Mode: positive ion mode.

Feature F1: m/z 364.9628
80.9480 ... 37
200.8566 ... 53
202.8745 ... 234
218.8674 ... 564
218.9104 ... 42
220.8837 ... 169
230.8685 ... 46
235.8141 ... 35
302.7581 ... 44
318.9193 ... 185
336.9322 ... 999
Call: Likely inorganic or metal-containing ion. Confidence 0.80. RT 966 s. Energy setting: 32.

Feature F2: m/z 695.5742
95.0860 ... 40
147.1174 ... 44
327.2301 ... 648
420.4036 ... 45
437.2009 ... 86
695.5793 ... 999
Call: Low-mass fragments fit 147.1174 C11H15+, 95.0860 C7H11+. Ranked ion formulas (unconfirmed): C47H76NaO2+ 0.11. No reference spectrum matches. RT 966 s. Energy setting: 32.

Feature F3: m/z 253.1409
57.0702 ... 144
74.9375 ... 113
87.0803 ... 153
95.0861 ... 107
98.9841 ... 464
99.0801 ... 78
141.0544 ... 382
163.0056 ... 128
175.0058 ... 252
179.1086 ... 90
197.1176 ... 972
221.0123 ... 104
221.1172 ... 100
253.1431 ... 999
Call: Low-mass fragments fit 99.0801 C6H11O+, 95.0861 C7H11+, 87.0803 C5H11O+, 57.0702 C4H9+. Ranked ion formulas (unconfirmed): C12H22NaO4+ 0.11. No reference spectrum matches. The spectrum may be mixed. RT 966 s. Energy setting: 32.

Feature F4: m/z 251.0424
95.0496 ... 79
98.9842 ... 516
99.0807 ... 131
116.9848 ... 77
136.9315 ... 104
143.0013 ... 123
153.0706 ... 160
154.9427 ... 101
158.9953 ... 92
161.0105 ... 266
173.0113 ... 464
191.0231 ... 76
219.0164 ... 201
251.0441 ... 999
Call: Likely metal adduct ion. Confidence 0.53. The spectrum may be mixed. RT 966 s. Energy setting: 32.

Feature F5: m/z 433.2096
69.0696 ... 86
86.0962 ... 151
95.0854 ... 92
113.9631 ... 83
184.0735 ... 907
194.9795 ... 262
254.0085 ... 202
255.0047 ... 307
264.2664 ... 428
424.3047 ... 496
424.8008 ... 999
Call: Low-mass fragments fit 95.0854 C7H11+, 86.0962 C5H12N+, 69.0696 C5H9+. Formula: undetermined. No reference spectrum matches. The spectrum may be mixed. RT 966 s. Energy setting: 32.

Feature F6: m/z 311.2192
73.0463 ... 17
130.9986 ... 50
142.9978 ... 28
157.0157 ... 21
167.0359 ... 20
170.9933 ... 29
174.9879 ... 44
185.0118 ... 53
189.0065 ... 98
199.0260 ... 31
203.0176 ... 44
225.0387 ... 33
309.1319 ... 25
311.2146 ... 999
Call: Formula: undetermined. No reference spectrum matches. The spectrum may be mixed. RT 967 s. Energy setting: 32.

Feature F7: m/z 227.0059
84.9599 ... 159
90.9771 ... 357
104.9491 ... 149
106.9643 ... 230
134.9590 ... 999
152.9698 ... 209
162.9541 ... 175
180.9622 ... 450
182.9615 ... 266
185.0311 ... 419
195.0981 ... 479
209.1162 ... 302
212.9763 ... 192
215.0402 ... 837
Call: Likely nickel adduct ion: NiC6H12NO3Na+. Confidence 0.52. The spectrum may be mixed. RT 967 s. Energy setting: 32.

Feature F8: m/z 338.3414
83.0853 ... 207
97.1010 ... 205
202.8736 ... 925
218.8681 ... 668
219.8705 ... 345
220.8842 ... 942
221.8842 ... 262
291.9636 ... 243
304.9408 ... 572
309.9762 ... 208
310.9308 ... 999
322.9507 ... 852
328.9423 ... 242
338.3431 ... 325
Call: Best ion formula, uncertain: C22H44NO+. Much of the strong signal is not assigned to this ion. The spectrum may be mixed. RT 968 s. Energy setting: 32.

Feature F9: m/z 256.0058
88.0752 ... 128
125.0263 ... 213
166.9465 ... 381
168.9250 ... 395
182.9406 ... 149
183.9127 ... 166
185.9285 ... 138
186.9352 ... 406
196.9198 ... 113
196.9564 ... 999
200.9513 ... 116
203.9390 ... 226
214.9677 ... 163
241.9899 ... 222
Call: Likely inorganic or metal-containing ion. Confidence 0.80. RT 968 s. Energy setting: 32.

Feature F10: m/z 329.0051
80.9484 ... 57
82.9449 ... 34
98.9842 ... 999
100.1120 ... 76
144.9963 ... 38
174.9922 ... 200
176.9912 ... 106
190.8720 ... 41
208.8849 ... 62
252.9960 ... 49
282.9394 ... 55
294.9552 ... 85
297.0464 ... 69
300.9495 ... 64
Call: Likely inorganic or metal-containing ion. Confidence 0.80. RT 968 s. Energy setting: 32.

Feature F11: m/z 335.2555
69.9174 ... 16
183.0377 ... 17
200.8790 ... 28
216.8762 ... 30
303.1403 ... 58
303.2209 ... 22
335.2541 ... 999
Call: Best ion formula, uncertain: C19H36NaO3+. This ion alone may not settle the call. The spectrum may be mixed. RT 968 s. Energy setting: 32.

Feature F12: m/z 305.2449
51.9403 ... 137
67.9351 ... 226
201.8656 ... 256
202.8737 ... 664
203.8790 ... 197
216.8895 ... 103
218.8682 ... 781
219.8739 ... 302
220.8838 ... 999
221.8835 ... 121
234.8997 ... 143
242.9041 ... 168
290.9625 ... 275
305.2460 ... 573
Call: Composition C18H34NaO2+; not identified further. This ion alone may not settle the call. Much of the strong signal is not assigned to this ion. The spectrum may be mixed. RT 968 s. Energy setting: 32.

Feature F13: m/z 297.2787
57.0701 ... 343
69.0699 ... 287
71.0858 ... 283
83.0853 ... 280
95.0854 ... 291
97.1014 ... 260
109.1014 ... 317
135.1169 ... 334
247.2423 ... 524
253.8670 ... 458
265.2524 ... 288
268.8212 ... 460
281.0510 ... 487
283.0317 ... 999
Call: Best ion formula, uncertain: C19H37O2+. The spectrum may be mixed. RT 969 s. Energy setting: 32.

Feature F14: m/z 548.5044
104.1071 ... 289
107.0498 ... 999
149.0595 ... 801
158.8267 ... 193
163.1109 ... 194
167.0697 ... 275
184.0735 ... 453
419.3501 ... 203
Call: Low-mass fragments fit 107.0498 C7H7O+, 104.1071 C5H14NO+. Possible markers: 104.1071 (choline). Formula: undetermined. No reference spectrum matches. RT 969 s. Energy setting: 32.

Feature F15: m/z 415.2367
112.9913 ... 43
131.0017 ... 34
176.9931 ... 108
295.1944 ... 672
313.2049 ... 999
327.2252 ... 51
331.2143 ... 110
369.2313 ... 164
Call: Ranked ion formulas (unconfirmed): C19H35N4O4S+ 0.14. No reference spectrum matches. The spectrum may be mixed. RT 970 s. Energy setting: 32.

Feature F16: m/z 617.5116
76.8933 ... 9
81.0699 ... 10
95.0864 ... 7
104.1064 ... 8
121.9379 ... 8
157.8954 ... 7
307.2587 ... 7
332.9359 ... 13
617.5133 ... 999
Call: Best ion formula, uncertain: C37H70NaO5+. A better scan would help confirm this. RT 971 s. Energy setting: 32.

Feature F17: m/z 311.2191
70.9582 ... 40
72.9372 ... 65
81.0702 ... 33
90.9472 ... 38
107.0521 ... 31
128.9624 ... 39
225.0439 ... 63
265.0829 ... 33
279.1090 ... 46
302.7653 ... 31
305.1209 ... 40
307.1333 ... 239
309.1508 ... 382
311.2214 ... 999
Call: Likely siloxane background ion. A better scan would help confirm this. Confidence 0.93. RT 971 s. Energy setting: 32.

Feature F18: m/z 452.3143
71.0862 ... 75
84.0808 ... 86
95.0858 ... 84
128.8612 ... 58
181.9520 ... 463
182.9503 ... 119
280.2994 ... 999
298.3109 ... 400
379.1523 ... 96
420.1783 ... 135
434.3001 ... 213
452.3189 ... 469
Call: A weak lead: LPE O-17:1, C22H46NO6P, [M+H]+. Confidence 0.60. RT 972 s. Energy setting: 32.
Peak assignments: m/z 452.3189 C22H47NO6P+ precursor | m/z 298.3109 C19H40NO+ (C3H7O5P lost) | m/z 280.2994 C19H38N+ (C3H9O6P lost) | m/z 95.0858 C7H11+ | m/z 84.0808 C5H10N+ | m/z 71.0862 C5H11+

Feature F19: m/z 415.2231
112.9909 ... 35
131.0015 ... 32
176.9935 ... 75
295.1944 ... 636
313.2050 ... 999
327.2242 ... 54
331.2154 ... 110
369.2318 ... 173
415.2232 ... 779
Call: Best ion formula, uncertain: C19H37NaO6P+. A better scan would help confirm this. Much of the strong signal is not assigned to this ion. The spectrum may be mixed. RT 972 s. Energy setting: 32.

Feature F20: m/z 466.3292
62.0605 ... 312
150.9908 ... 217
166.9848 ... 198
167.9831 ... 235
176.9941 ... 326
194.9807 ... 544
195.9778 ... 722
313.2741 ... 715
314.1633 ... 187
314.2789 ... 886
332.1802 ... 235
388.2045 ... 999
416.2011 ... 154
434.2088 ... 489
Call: Composition C23H49NO6P+; not identified further. A better scan would help confirm this. RT 973 s. Energy setting: 32.

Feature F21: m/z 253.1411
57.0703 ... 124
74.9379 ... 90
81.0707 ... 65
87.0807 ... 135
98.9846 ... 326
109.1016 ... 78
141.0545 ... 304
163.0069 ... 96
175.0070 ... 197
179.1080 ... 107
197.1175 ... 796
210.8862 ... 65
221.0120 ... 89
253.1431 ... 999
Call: Low-mass fragments fit 109.1016 C8H13+, 87.0807 C5H11O+, 57.0703 C4H9+. Formula: undetermined. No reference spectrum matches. The spectrum may be mixed. RT 973 s. Energy setting: 32.

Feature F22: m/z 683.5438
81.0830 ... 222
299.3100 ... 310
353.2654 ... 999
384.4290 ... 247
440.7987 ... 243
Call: Best ion formula, uncertain: C38H76NaO8+. A better scan would help confirm this. RT 974 s. Energy setting: 32.

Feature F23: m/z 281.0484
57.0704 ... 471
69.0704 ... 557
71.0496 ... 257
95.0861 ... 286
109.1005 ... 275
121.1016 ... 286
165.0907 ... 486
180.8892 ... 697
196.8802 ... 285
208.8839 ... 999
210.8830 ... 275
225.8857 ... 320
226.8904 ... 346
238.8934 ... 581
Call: Likely inorganic or metal-containing ion. A better scan would help confirm this. Confidence 0.78. RT 974 s. Energy setting: 32.

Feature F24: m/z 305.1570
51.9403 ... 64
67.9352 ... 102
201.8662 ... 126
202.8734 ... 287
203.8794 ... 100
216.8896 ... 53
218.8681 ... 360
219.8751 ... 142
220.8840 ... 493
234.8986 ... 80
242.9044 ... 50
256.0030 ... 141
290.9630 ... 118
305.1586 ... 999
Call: Formula: undetermined. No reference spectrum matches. The spectrum may be mixed. RT 975 s. Energy setting: 32.

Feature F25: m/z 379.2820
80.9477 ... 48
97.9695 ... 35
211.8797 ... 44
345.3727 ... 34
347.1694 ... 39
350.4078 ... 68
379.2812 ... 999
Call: Composition C21H40NaO4+; not identified further. This ion alone may not settle the call. RT 975 s. Energy setting: 32.

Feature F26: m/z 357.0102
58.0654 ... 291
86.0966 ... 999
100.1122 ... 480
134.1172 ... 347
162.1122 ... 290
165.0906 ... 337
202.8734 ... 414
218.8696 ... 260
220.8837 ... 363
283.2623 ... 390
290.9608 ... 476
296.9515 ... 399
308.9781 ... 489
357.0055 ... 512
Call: Likely inorganic or metal-containing ion. Confidence 0.80. RT 975 s. Energy setting: 32.

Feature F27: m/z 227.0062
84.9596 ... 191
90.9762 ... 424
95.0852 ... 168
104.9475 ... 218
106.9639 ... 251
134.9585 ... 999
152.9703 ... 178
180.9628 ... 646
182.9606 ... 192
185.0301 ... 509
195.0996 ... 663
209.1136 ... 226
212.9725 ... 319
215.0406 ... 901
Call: Likely nickel adduct ion: NiC6H12NO3Na+. Confidence 0.52. The spectrum may be mixed. RT 975 s. Energy setting: 32.

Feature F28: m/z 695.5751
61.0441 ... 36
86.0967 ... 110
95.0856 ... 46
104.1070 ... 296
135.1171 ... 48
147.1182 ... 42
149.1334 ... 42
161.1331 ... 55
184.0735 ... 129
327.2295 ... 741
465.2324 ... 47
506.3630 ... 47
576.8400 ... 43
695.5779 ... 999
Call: Low-mass fragments fit 161.1331 C12H17+, 135.1171 C10H15+, 104.1070 C5H14NO+, 95.0856 C7H11+, 86.0967 C5H12N+. Possible markers: 104.1070 (choline). Formula: undetermined. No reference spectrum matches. RT 975 s. Energy setting: 32.

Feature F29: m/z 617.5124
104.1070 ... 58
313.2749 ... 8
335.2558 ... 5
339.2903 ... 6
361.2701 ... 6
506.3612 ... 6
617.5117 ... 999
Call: Best ion formula, uncertain: C37H70NaO5+. A better scan would help confirm this. RT 975 s. Energy setting: 32.

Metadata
Acquired on: Thermo Q Exactive HF-X Orbitrap
Study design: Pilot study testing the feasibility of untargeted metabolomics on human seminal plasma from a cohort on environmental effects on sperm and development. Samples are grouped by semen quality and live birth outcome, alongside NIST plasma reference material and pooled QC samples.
Run type: pooled QC
This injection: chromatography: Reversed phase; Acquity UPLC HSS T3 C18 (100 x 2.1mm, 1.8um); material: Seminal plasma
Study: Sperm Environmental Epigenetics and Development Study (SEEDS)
